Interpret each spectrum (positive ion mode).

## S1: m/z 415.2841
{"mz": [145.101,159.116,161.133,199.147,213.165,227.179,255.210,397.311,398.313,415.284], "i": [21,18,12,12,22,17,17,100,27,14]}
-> The ion is C24H40NaO4+. Likely class: Steroids and steroid derivatives. Eluted at 6.0 min.
Peak assignments: 145.101 C11H13+; 159.116 C12H15+; 161.133 C12H17+; 199.147 C15H19+; 213.165 C16H21+; 227.179 C17H23+ (C7H17NaO4 lost); 415.284 C24H40NaO4+ (precursor)

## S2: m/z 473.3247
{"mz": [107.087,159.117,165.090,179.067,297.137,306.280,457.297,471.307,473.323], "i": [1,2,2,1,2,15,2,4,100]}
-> Best ion formula, uncertain: C27H46NaO5+. This scan alone may not settle the call. Eluted at 6.0 min.

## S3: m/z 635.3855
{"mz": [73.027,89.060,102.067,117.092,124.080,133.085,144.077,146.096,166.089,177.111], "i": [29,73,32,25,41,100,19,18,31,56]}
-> Fragments with one fitting formula: 117.092 C6H13O2+, 89.060 C4H9O2+, 73.027 C3H5O2+. Commonly read as 89.060 (polyethylene glycol unit), though other structures fit. No confident formula. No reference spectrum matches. Eluted at 6.1 min.

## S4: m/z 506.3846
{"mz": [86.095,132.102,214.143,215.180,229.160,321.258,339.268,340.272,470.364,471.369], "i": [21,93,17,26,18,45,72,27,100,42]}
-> [M+H]+ of C30H51NO5; probably leucinodeoxycholic acid, CC(C)CC(NC(=O)CCC(C)C1CCC2C3CCC4CC(O)CCC4(C)C3CC(O)C12C)C(=O)O or a near isomer. Likely class: Steroids and steroid derivatives. Eluted at 6.1 min.
Possible structures for C30H51NO5 [M+H]+ (probability): leucinodeoxycholic acid, CC(C)CC(NC(=O)CCC(C)C1CCC2C3CCC4CC(O)CCC4(C)C3CC(O)C12C)C(=O)O 0.75; Ile-DCA, CCC(C)C(NC(=O)CCC(C)C1CCC2C3CCC4CC(O)CCC4(C)C3CC(O)C12C)C(=O)O 0.03; something else 0.22
Peak assignments: 86.095 C5H12N+; 132.102 C6H14NO2+; 214.143 C11H20NO3+; 215.180 C16H23+; 229.160 C16H21O+; 470.364 C30H48NO3+ (2 H2O lost)

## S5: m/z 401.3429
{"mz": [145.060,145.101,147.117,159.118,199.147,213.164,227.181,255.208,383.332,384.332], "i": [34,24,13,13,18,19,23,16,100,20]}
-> Tentatively 5beta-cholestane-3alpha,7alpha,12alpha,26-tetrol, CC(CO)CCCC(C)C1CCC2C3C(O)CC4CC(O)CCC4(C)C3CC(O)C12C (C27H48O4, [M+H-2H2O]+). Likely class: Steroids and steroid derivatives. Eluted at 6.2 min.
Possible structures for C27H48O4 [M+H-2H2O]+ (probability): 5beta-cholestane-3alpha,7alpha,12alpha,26-tetrol, CC(CO)CCCC(C)C1CCC2C3C(O)CC4CC(O)CCC4(C)C3CC(O)C12C 0.55; something else 0.45
Peak assignments: 145.101 C11H13+; 147.117 C11H15+; 199.147 C15H19+; 213.164 C16H21+ (C11H24O2 lost); 255.208 C19H27+ (C8H18O2 lost); 383.332 C27H43O+ (H2O lost)

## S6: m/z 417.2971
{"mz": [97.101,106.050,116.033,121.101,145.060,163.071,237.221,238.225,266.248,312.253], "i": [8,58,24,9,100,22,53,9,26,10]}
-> C21H41N2O6+; most likely C21H40N2O6 as [M+H]+. No structure assigned. Likely class: Carboxylic acids and derivatives. This scan alone may not settle the call. Eluted at 6.2 min.
Possible structures for C21H40N2O6 [M+H]+ (probability): CCCCCCCCCCCCCC(O)CC(=O)NCC(=O)NC(CO)C(=O)O (in silico) 0.13; CC(C)CCCCCCCCCCC(O)CC(=O)NCC(=O)NC(CO)C(=O)O (in silico) 0.05; something else 0.82
Peak assignments: 97.101 C7H13+; 106.050 C3H8NO3+; 116.033 C4H6NO3+; 121.101 C9H13+; 145.060 C5H9N2O3+; 163.071 C5H11N2O4+; 237.221 C16H29O+ (C5H12N2O5 lost); 266.248 C17H32NO+ (C4H9NO5 lost); 312.253 C18H34NO3+ (C3H7NO3 lost)

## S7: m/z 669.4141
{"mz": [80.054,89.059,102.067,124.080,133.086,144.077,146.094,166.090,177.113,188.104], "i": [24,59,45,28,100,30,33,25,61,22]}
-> Fragments with one fitting formula: 89.059 C4H9O2+. Commonly read as 89.059 (polyethylene glycol unit), though other structures fit. No confident formula. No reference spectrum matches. Eluted at 6.3 min.

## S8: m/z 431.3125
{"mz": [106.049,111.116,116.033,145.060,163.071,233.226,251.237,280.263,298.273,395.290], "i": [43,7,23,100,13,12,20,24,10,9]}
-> [M+H]+ of C22H42N2O6; a weak lead is N-3-hydroxy-13-methyl-hexadecanoyl glycyl-serine, CC(C)CCCCCCCCCCCC(O)CC(=O)NCC(=O)NC(CO)C(=O)O or something close to it. Likely class: Carboxylic acids and derivatives. Eluted at 6.4 min.
Possible structures for C22H42N2O6 [M+H]+ (probability): N-3-hydroxy-13-methyl-hexadecanoyl glycyl-serine, CC(C)CCCCCCCCCCCC(O)CC(=O)NCC(=O)NC(CO)C(=O)O 0.65; CCCCCCCCCCCCCCC(O)CC(=O)NCC(=O)NC(CO)C(=O)O (in silico) 0.04; something else 0.31
Peak assignments: 106.049 C3H8NO3+; 111.116 C8H15+; 116.033 C4H6NO3+; 145.060 C5H9N2O3+; 163.071 C5H11N2O4+; 233.226 C17H29+ (C5H14N2O6 lost); 251.237 C17H31O+ (C5H12N2O5 lost); 280.263 C18H34NO+ (C4H9NO5 lost); 298.273 C18H36NO2+ (C4H7NO4 lost); 395.290 C22H39N2O4+ (2 H2O lost)

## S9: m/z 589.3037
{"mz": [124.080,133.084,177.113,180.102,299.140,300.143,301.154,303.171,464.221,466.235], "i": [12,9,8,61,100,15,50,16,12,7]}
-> [M+H]+ of C33H40N4O6; a weak lead is C=CC1=C(C)C(Cc2[nH]c(Cc3[nH]c(C=C4NC(=O)C(C)=C4CC)c(C)c3CCC(=O)O)c(CCC(=O)O)c2C)NC1=O or something close to it. Likely class: Tetrapyrroles and derivatives. Eluted at 6.5 min.
Peak assignments: 180.102 C10H14NO2+; 301.154 C17H21N2O3+

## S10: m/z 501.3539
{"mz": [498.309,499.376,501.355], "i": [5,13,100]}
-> The ion is C29H50NaO5+. This ion alone may not settle the call. Eluted at 6.6 min.

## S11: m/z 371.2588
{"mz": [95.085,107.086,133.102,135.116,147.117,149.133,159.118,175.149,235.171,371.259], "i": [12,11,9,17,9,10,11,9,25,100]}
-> The ion is C24H35O3+. Likely class: Steroids and steroid derivatives. Eluted at 6.8 min.
Possible structures (probability): 3-oxochola-4,6-dien-24-oate, CC(CCC(=O)O)C1CCC2C3C=CC4=CC(=O)CCC4(C)C3CCC12C as [M+H]+ 0.42; 3beta-Hydroxy-7-oxochol-5-en-24-oic Acid, CC(CCC(=O)O)C1CCC2C3C(=O)C=C4CC(O)CCC4(C)C3CCC12C as [M+H-H2O]+ 0.03; something else 0.55
Peak assignments: 95.085 C7H11+; 107.086 C8H11+; 135.116 C10H15+; 147.117 C11H15+; 149.133 C11H17+; 175.149 C13H19+ (C11H16O3 lost); 371.259 C24H35O3+ (precursor)

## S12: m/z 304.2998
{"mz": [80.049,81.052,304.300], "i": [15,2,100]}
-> Cetylpyridinium, CCCCCCCCCCCCCCCC[n+]1ccccc1 or a close isomer (C21H38N, [M]+). Likely class: Pyridines and derivatives. Eluted at 6.9 min.
Possible structures for C21H38N [M]+ (probability): Cetylpyridinium, CCCCCCCCCCCCCCCC[n+]1ccccc1 0.91; something else 0.09
Peak assignments: 80.049 C5H6N+; 304.300 C21H38N+ (precursor)

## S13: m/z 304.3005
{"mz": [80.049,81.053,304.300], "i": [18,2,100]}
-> Cetylpyridinium, CCCCCCCCCCCCCCCC[n+]1ccccc1 or a close isomer (C21H38N, [M]+). Likely class: Pyridines and derivatives. Eluted at 6.9 min.
Possible structures for C21H38N [M]+ (probability): Cetylpyridinium, CCCCCCCCCCCCCCCC[n+]1ccccc1 0.97; something else 0.03
Peak assignments: 80.049 C5H6N+; 304.300 C21H38N+ (precursor)

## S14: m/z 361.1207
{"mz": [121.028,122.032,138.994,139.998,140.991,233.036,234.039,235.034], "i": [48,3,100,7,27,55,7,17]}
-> [M+H]+ of C20H21ClO4, probably Fenofibrate, CC(C)OC(=O)C(C)(C)Oc1ccc(C(=O)c2ccc(Cl)cc2)cc1. Likely class: Benzene and substituted derivatives. Eluted at 7.1 min.
Possible structures for C20H21ClO4 [M+H]+ (probability): Fenofibrate, CC(C)OC(=O)C(C)(C)Oc1ccc(C(=O)c2ccc(Cl)cc2)cc1 0.86; propyl 2-[4-(4-chlorobenzoyl)phenoxy]-2-methylpropanoate, CCCOC(=O)C(C)(C)Oc1ccc(C(=O)c2ccc(Cl)cc2)cc1 0.06; something else 0.08
Peak assignments: 121.028 C7H5O2+; 138.994 C7H4ClO+ (*C(=O)c1ccc(Cl)cc1); 233.036 C13H10ClO2+ (*Oc1ccc(C(=O)c2ccc(Cl)cc2)cc1)

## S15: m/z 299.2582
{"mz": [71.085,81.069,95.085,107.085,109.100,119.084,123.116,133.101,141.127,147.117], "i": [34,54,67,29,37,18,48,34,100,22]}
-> Tentatively 10-Oxooctadecanoic acid, CCCCCCCCC(=O)CCCCCCCCC(=O)O (C18H34O3, [M+H]+). Likely class: Fatty Acyls. Eluted at 7.2 min.
Possible structures for C18H34O3 [M+H]+ (probability): 10-Oxooctadecanoic acid, CCCCCCCCC(=O)CCCCCCCCC(=O)O 0.65; something else 0.35
Peak assignments: 71.085 C5H11+; 81.069 C6H9+; 95.085 C7H11+; 107.085 C8H11+ (C10H24O3 lost); 109.100 C8H13+ (C10H22O3 lost); 119.084 C9H11+ (C9H24O3 lost); 123.116 C9H15+ (C9H20O3 lost); 133.101 C10H13+ (C8H22O3 lost); 141.127 C9H17O+ (C9H18O2 lost); 147.117 C11H15+ (C7H20O3 lost)

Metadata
Source: Homo sapiens
Instrument: maXis
Study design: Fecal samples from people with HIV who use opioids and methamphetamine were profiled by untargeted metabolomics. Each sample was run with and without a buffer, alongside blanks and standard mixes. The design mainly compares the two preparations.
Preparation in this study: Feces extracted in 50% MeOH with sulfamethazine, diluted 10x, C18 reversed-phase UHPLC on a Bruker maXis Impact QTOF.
Sample: method: C18 RP-UHPLC, Bruker maXis Impact; treatment: no buffer; extract: 50% methanol; clinical group: HIV infection with opioid and methamphetamine addiction; material: feces
Title: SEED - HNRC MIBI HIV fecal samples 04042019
